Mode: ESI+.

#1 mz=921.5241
mz=79.0555 | abundance=0.01
mz=81.0340 | abundance=0.02 | annotation=C5H5O+
mz=95.0507 | abundance=0.01
mz=131.0866 | abundance=0.01 | annotation=C10H11+
mz=163.0400 | abundance=0.01 | annotation=C9H7O3+
mz=181.0520 | abundance=0.01
mz=921.5227 | abundance=1.00 | annotation=precursor
ID: Likely OCCOCCOCCOCCOCCOCCOCCOCCOCCOCCOCCOCCOCCOCCOCCOCCOCCOCCOCCOCCO (C40H82O21, [M+Na]+). Class: Organooxygen compounds. Another ion of the same compound would help confirm this. Elutes at 2.9 min.

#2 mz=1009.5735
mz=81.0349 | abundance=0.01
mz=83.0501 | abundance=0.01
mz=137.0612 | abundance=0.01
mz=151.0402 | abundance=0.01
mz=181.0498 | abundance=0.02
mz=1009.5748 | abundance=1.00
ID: Best ion formula, uncertain: C44H90NaO23+. Another ion of the same compound would help confirm this. Elutes at 2.9 min.

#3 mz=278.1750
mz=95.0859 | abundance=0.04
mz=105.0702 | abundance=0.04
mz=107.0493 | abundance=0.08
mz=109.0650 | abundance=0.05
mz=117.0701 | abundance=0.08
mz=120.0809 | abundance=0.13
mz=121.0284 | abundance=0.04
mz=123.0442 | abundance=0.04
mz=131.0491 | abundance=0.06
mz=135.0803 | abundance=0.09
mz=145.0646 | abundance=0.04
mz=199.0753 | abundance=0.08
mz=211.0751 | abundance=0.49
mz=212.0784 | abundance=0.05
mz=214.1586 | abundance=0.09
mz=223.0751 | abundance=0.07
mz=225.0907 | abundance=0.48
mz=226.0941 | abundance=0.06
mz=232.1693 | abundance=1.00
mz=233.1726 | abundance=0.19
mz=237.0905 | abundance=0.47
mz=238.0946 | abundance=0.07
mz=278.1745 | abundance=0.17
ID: Likely formula C16H23NO3 ([M+H]+, ion C16H24NO3+). Some main peaks are unassigned, so the spectrum may be mixed. Elutes at 3.1 min.

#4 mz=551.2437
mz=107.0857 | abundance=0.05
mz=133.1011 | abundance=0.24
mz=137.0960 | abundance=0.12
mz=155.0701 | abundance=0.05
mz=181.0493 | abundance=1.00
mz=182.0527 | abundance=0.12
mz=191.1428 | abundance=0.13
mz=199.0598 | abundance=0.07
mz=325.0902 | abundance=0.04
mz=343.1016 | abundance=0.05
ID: Ranked ion formulas (unconfirmed): C23H39N2O13+ 0.68. Under C23H39N2O13+: assigned ions: 343.1016 C15H19O9+, 199.0598 C9H11O5+, 191.1428 C13H19O+, 181.0493 C9H9O4+, 155.0701 C8H11O3+, 137.0960 C9H13O+, 133.1011 C10H13+, 107.0857 C8H11+. Elutes at 3.2 min.

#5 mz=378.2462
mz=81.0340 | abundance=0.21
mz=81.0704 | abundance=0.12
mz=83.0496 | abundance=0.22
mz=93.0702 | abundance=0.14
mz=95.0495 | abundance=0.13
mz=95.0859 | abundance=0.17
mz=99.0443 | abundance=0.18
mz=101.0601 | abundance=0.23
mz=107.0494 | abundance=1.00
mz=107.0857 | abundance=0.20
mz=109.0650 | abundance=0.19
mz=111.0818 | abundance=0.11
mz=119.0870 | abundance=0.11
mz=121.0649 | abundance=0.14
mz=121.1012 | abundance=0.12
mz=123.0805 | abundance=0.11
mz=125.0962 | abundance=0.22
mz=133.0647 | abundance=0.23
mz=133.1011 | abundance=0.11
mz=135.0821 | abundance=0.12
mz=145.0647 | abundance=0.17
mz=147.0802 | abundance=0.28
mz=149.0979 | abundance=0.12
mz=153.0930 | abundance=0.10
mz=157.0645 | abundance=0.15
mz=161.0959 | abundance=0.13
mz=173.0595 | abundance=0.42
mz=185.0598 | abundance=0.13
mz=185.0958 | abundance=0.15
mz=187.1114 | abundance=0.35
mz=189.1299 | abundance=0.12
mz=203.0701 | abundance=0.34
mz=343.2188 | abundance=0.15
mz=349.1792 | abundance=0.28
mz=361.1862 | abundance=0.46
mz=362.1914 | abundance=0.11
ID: Low-mass fragments fit 133.1011 C10H13+, 121.0649 C8H9O+, 109.0650 C7H9O+, 107.0857 C8H11+, 107.0494 C7H7O+, 101.0601 C5H9O2+, 99.0443 C5H7O2+, 95.0859 C7H11+, 95.0495 C6H7O+, 93.0702 C7H9+, 83.0496 C5H7O+, 81.0704 C6H9+, 81.0340 C5H5O+. Elutes at 3.3 min.

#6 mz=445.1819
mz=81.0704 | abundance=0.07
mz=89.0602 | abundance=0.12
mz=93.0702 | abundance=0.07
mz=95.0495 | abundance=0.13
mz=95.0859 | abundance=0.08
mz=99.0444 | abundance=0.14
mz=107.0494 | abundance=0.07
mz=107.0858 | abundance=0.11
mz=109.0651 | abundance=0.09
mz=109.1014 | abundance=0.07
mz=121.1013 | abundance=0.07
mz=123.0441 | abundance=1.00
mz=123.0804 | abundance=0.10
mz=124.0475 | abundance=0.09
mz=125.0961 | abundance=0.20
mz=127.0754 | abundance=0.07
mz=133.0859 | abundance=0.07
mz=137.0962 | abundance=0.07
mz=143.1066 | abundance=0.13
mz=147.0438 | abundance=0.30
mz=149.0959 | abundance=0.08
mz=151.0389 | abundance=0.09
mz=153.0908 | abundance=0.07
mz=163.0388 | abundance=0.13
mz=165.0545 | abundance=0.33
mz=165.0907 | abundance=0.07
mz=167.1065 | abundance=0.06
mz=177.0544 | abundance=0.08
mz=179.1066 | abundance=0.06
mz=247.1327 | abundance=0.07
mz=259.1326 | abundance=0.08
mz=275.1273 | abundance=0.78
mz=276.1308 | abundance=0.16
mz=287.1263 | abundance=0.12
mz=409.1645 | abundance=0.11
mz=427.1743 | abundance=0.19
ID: Low-mass fragments fit 149.0959 C10H13O+, 143.1066 C8H15O2+, 137.0962 C9H13O+, 133.0859 C6H13O3+, 127.0754 C7H11O2+, 123.0441 C7H7O2+, 109.1014 C8H13+, 109.0651 C7H9O+, 107.0858 C8H11+, 107.0494 C7H7O+, 99.0444 C5H7O2+, 95.0859 C7H11+, 95.0495 C6H7O+, 93.0702 C7H9+, 89.0602 C4H9O2+, 81.0704 C6H9+. Elutes at 3.4 min.

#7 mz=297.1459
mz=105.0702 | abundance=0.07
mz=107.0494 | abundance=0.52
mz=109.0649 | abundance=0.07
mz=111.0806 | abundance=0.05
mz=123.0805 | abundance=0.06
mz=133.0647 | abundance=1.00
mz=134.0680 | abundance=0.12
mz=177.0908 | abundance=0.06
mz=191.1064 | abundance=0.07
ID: Ranked ion formulas (unconfirmed): C12H26O6P+ 0.87; C17H22NaO3+ 0.09. Top candidate: [M+H]+ of C12H25O6P. Under C12H26O6P+: fragments: 191.1064 C12H15O2+, 177.0908 C11H13O2+, 133.0647 C9H9O+, 111.0806 C7H11O+, 109.0649 C7H9O+, 107.0494 C7H7O+, 105.0702 C8H9+. Elutes at 3.4 min.

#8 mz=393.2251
mz=81.0705 | abundance=0.04 | annotation=C6H9+
mz=83.0497 | abundance=0.04 | annotation=C5H7O+
mz=85.0653 | abundance=0.05 | annotation=C5H9O+
mz=93.0703 | abundance=0.05 | annotation=C7H9+
mz=95.0496 | abundance=0.05 | annotation=C6H7O+
mz=95.0859 | abundance=0.06 | annotation=C7H11+
mz=97.0662 | abundance=0.04
mz=99.0444 | abundance=0.09 | annotation=C5H7O2+
mz=105.0714 | abundance=0.04
mz=107.0858 | abundance=0.08 | annotation=C8H11+
mz=109.0650 | abundance=0.07 | annotation=C7H9O+
mz=109.1015 | abundance=0.05 | annotation=C8H13+
mz=111.0807 | abundance=0.04 | annotation=C7H11O+
mz=119.0857 | abundance=0.04 | annotation=C9H11+
mz=121.0650 | abundance=0.04 | annotation=C8H9O+
mz=121.1013 | abundance=0.05
mz=123.0806 | abundance=0.07
mz=125.0613 | abundance=0.04
mz=125.0962 | abundance=0.13
mz=127.0770 | abundance=0.05
mz=127.1118 | abundance=0.06 | annotation=C8H15O+
mz=133.1030 | abundance=0.05
mz=135.0804 | abundance=0.06
mz=137.0979 | abundance=0.04
mz=145.1012 | abundance=0.04 | annotation=C11H13+
mz=147.1167 | abundance=0.04 | annotation=C11H15+
mz=149.0233 | abundance=0.06 | annotation=C8H5O3+
mz=149.0960 | abundance=0.06 | annotation=C10H13O+
mz=150.0286 | abundance=0.04
mz=153.0908 | abundance=0.04 | annotation=C9H13O2+
mz=155.1064 | abundance=0.04 | annotation=C9H15O2+
mz=163.1118 | abundance=0.05 | annotation=C11H15O+
mz=165.0909 | abundance=0.05 | annotation=C10H13O2+
mz=209.1200 | abundance=0.04
mz=375.2156 | abundance=0.07 | annotation=C20H32NaO5+ loss of H2O
mz=393.2256 | abundance=1.00 | annotation=precursor
ID: Likely formula C20H34O6 ([M+Na]+, ion C20H34NaO6+). Elutes at 3.4 min.

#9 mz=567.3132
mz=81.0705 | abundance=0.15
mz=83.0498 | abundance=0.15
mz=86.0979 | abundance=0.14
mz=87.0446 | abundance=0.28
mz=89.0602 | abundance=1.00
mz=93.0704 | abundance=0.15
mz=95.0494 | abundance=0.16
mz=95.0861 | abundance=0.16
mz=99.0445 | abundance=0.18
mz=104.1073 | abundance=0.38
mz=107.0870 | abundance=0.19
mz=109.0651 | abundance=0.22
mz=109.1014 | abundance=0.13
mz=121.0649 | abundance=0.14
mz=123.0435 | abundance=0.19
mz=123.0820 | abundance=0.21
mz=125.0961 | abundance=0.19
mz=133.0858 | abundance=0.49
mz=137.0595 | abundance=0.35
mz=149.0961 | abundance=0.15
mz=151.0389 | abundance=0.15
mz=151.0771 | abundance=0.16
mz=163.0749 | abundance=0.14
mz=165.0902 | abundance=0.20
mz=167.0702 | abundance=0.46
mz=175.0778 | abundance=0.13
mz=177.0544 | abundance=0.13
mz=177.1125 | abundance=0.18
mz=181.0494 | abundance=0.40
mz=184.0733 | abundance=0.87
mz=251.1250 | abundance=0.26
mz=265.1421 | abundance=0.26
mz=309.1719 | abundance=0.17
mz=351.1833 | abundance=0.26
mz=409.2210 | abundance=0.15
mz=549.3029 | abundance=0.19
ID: Mass differences fit H2O to 549.3029. Low-mass fragments fit 149.0961 C10H13O+, 133.0858 C6H13O3+, 121.0649 C8H9O+, 109.1014 C8H13+, 109.0651 C7H9O+, 104.1073 C5H14NO+, 99.0445 C5H7O2+, 95.0861 C7H11+, 95.0494 C6H7O+, 93.0704 C7H9+, 89.0602 C4H9O2+, 87.0446 C4H7O2+, 83.0498 C5H7O+, 81.0705 C6H9+. Commonly read as 133.0858 (polyethylene glycol unit), 104.1073 (choline), 89.0602 (polyethylene glycol unit), though other structures fit. Elutes at 3.5 min.

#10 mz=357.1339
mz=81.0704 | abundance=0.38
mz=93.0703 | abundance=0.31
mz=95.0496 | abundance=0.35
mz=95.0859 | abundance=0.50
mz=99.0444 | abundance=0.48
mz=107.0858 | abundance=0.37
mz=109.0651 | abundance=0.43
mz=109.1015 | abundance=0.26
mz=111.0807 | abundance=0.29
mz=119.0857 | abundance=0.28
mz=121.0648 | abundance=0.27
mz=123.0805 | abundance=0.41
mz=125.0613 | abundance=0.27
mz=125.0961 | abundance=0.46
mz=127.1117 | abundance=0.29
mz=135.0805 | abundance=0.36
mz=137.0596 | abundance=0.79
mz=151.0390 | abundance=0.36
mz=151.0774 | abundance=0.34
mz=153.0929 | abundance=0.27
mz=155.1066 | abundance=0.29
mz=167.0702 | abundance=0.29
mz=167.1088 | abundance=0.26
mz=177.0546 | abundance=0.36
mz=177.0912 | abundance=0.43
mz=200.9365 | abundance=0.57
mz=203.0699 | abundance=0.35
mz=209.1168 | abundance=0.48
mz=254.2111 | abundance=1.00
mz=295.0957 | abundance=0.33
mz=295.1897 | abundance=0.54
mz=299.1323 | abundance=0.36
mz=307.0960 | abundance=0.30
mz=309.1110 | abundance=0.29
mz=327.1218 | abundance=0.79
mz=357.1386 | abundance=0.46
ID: Low-mass fragments fit 155.1066 C9H15O2+, 127.1117 C8H15O+, 121.0648 C8H9O+, 119.0857 C9H11+, 111.0807 C7H11O+, 109.1015 C8H13+, 109.0651 C7H9O+, 107.0858 C8H11+, 99.0444 C5H7O2+, 95.0859 C7H11+, 95.0496 C6H7O+, 93.0703 C7H9+, 81.0704 C6H9+. Elutes at 3.5 min.

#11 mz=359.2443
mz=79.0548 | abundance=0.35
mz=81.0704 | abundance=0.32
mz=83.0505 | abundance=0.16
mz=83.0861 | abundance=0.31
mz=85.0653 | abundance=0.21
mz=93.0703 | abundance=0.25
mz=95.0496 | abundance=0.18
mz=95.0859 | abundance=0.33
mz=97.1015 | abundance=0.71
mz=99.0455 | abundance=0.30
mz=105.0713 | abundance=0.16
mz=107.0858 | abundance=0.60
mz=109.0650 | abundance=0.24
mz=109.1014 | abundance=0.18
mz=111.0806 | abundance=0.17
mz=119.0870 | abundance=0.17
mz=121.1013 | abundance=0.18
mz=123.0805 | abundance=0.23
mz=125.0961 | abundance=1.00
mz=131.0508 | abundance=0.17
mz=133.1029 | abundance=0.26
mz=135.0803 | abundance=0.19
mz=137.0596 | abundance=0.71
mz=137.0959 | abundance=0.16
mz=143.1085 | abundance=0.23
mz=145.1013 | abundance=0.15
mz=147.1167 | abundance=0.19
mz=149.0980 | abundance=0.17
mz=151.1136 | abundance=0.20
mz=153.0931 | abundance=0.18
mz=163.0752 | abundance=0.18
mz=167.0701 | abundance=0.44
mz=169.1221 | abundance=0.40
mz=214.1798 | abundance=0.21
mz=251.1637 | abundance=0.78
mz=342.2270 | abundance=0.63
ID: Low-mass fragments fit 147.1167 C11H15+, 145.1013 C11H13+, 137.0959 C9H13O+, 111.0806 C7H11O+, 109.1014 C8H13+, 109.0650 C7H9O+, 107.0858 C8H11+, 97.1015 C7H13+, 95.0859 C7H11+, 95.0496 C6H7O+, 93.0703 C7H9+, 85.0653 C5H9O+, 83.0861 C6H11+, 81.0704 C6H9+, 79.0548 C6H7+. Elutes at 3.6 min.

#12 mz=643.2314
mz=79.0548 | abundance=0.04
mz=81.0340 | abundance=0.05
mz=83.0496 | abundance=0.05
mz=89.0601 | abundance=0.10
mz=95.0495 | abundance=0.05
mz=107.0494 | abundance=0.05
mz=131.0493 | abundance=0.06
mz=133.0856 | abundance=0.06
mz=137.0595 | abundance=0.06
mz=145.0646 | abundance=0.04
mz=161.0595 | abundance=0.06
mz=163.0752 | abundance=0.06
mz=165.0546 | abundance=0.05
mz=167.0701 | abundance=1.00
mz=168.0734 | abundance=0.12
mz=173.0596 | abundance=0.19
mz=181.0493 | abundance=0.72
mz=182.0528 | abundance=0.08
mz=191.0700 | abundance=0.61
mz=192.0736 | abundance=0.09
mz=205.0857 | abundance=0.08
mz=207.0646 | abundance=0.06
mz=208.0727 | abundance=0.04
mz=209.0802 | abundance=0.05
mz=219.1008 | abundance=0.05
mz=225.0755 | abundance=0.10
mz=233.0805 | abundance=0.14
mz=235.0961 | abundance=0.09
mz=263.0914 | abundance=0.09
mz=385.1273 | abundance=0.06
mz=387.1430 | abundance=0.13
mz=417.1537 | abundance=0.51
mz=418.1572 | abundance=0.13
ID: Low-mass fragments fit 107.0494 C7H7O+, 95.0495 C6H7O+, 89.0601 C4H9O2+, 81.0340 C5H5O+. Elutes at 3.7 min.

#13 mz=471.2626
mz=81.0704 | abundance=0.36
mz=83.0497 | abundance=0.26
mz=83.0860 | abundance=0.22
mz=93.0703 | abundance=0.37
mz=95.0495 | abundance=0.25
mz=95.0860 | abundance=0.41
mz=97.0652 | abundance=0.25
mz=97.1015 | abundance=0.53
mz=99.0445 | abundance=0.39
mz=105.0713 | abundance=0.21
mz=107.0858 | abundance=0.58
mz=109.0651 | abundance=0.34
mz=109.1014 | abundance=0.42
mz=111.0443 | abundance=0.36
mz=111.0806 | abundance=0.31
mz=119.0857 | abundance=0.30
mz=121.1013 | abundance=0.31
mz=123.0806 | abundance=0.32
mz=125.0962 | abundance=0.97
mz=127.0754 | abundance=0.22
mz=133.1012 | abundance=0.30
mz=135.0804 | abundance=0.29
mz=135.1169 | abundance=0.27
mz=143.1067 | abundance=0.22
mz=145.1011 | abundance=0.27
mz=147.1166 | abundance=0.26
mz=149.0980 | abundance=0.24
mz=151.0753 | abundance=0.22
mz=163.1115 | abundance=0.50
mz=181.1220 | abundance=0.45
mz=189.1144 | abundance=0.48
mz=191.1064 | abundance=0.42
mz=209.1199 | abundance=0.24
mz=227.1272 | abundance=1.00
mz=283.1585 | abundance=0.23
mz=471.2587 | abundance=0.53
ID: Ranked ion formulas (unconfirmed): C22H39N4O5S+ 0.21. Low-mass fragments fit 147.1166 C11H15+, 145.1011 C11H13+, 143.1067 C8H15O2+, 135.1169 C10H15+, 133.1012 C10H13+, 127.0754 C7H11O2+, 119.0857 C9H11+, 111.0806 C7H11O+, 111.0443 C6H7O2+, 109.1014 C8H13+, 109.0651 C7H9O+, 107.0858 C8H11+, 99.0445 C5H7O2+, 97.1015 C7H13+, 97.0652 C6H9O+, 95.0860 C7H11+, 95.0495 C6H7O+, 93.0703 C7H9+, 83.0860 C6H11+, 83.0497 C5H7O+, 81.0704 C6H9+. Elutes at 4.1 min.

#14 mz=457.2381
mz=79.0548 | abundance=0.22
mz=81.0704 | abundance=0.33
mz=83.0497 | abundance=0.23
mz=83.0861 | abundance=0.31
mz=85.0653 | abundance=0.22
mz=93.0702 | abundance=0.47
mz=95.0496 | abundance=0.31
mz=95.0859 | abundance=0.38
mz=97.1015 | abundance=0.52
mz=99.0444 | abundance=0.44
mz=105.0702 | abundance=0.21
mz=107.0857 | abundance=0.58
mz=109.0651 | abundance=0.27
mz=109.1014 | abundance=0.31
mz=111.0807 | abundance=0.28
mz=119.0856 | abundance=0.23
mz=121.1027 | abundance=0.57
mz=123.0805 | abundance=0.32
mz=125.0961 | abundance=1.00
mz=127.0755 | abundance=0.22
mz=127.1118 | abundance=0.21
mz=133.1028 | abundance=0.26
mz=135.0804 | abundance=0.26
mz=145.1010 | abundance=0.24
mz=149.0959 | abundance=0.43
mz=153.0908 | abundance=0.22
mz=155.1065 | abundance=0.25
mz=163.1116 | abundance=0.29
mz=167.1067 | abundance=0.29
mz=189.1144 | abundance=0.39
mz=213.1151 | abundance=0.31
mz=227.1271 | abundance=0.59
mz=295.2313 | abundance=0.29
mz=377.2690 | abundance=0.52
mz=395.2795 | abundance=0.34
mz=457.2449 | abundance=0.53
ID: Low-mass fragments fit 163.1116 C11H15O+, 155.1065 C9H15O2+, 149.0959 C10H13O+, 145.1010 C11H13+, 127.1118 C8H15O+, 127.0755 C7H11O2+, 119.0856 C9H11+, 111.0807 C7H11O+, 109.1014 C8H13+, 109.0651 C7H9O+, 107.0857 C8H11+, 105.0702 C8H9+, 99.0444 C5H7O2+, 97.1015 C7H13+, 95.0859 C7H11+, 95.0496 C6H7O+, 93.0702 C7H9+, 85.0653 C5H9O+, 83.0861 C6H11+, 83.0497 C5H7O+, 81.0704 C6H9+, 79.0548 C6H7+. Elutes at 4.2 min.

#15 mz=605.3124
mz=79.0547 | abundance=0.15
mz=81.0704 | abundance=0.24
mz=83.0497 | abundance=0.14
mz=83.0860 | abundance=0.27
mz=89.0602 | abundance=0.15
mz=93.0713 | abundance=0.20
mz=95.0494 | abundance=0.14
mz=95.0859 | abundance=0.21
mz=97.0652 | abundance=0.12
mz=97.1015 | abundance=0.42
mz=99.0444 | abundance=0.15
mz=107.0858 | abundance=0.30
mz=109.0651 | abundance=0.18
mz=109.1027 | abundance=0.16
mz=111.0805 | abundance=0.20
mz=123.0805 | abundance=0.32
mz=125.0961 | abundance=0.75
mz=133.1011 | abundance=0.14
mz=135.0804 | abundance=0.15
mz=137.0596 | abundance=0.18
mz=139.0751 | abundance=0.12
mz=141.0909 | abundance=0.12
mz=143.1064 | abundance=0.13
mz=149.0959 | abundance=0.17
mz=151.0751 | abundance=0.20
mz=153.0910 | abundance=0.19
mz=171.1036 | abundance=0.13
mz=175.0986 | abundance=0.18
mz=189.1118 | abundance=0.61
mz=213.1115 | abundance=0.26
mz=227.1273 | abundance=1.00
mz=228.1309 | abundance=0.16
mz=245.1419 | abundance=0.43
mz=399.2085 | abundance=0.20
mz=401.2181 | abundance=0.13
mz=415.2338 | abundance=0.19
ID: Ranked ion formulas (unconfirmed): C24H49N2O15+ 0.11. Low-mass fragments fit 149.0959 C10H13O+, 141.0909 C8H13O2+, 133.1011 C10H13+, 111.0805 C7H11O+, 109.0651 C7H9O+, 107.0858 C8H11+, 99.0444 C5H7O2+, 97.1015 C7H13+, 97.0652 C6H9O+, 95.0859 C7H11+, 95.0494 C6H7O+, 89.0602 C4H9O2+, 83.0860 C6H11+, 83.0497 C5H7O+, 81.0704 C6H9+, 79.0547 C6H7+. Commonly read as 89.0602 (polyethylene glycol unit), though other structures fit. Elutes at 4.3 min.

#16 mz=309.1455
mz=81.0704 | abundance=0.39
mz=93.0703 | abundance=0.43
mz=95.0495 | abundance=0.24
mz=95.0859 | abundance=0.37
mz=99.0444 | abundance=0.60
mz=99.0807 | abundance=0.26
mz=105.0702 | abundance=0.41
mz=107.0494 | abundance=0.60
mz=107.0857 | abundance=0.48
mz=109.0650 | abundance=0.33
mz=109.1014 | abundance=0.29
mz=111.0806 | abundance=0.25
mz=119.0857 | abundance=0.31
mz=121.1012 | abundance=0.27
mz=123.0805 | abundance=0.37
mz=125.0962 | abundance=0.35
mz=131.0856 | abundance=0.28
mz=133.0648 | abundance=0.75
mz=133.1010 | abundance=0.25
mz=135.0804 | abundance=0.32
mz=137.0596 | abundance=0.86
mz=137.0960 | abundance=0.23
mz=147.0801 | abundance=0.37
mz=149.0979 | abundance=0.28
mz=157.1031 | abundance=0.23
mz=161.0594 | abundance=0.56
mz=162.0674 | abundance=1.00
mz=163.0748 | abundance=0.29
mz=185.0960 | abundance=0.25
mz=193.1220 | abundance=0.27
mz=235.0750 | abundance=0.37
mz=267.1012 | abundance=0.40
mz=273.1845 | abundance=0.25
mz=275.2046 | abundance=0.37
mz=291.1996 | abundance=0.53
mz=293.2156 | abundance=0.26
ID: Ranked ion formulas (unconfirmed): C13H26O6P+ 0.50; C18H22NaO3+ 0.10. Top candidate: [M+H]+ of C13H25O6P. Under C13H26O6P+: fragment formulas: 193.1220 C12H17O2+, 163.0748 C10H11O2+, 161.0594 C10H9O2+, 147.0801 C10H11O+, 137.0960 C9H13O+, 137.0596 C8H9O2+, 133.1010 C10H13+, 133.0648 C9H9O+, 131.0856 C10H11+, 119.0857 C9H11+, 111.0806 C7H11O+, 109.1014 C8H13+, 109.0650 C7H9O+, 107.0857 C8H11+, 107.0494 C7H7O+, 105.0702 C8H9+, 99.0807 C6H11O+, 99.0444 C5H7O2+, 95.0859 C7H11+, 95.0495 C6H7O+, 93.0703 C7H9+, 81.0704 C6H9+. Elutes at 4.3 min.

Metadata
Source given for the study: environmental samples
Instrument: Q Exactive
Setting: roommates apartment
Extract: 50% ethanol swab
Material: surface swab
Title: MS Human Habitat Group 4
